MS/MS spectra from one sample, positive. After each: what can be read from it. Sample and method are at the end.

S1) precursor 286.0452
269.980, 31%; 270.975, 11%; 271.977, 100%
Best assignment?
Reads as inorganic or metal-containing ion. This scan alone may not settle the call. RT = 17.2 min

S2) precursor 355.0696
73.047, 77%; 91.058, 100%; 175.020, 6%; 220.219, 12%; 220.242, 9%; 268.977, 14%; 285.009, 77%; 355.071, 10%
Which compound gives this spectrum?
Reads as siloxane background ion. RT = 17.2 min

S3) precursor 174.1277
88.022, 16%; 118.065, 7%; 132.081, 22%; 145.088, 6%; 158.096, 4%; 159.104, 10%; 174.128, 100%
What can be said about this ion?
Likely 2,2,4-Trimethyl-1,2-dihydroquinoline, CC1=CC(C)(C)Nc2ccccc21 (C12H15N, [M+H]+). RT = 17.3 min.
Possible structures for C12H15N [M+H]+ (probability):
- 2,2,4-Trimethyl-1,2-dihydroquinoline, CC1=CC(C)(C)Nc2ccccc21: 0.83
- none of these: 0.17
Peak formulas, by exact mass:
- 118.065 C8H8N+ loss of C4H8
- 132.081 C9H10N+ loss of C3H6
- 145.088 C10H11N+•
- 158.096 C11H12N+ loss of CH4
- 159.104 C11H13N+•
- 174.128 C12H16N+ (precursor)

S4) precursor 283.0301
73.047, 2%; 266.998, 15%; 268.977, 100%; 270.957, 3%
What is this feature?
Reads as inorganic or metal-containing ion. RT = 17.2 min

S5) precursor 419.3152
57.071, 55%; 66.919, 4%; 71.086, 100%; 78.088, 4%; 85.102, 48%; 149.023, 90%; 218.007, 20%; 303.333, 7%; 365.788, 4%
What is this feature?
Fragments with one fitting formula: 85.102 C6H13+, 71.086 C5H11+. RT = 17.2 min

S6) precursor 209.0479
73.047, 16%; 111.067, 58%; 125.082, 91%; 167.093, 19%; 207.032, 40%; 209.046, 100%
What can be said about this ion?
Reads as siloxane background ion. This scan alone may not settle the call. RT = 17.2 min

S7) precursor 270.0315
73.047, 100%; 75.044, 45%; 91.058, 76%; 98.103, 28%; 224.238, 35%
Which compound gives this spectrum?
Reads as siloxane background ion. This scan alone may not settle the call. RT = 17.2 min

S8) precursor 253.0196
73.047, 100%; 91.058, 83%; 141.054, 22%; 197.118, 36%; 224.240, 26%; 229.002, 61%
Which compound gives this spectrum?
Likely iron adduct ion: FeC7H17O4S+. This scan alone may not settle the call. RT = 17.2 min

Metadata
Sample origin: Synechococcus elongatus
Mass spectrometer: Q Exactive HF
Preparation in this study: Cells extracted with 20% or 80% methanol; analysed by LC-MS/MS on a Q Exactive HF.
Genotype: wild type
Strain: PCC 7942
Extract: 20% methanol
Data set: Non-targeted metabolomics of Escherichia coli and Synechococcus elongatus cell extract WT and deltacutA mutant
Tags: CutA, PII-like
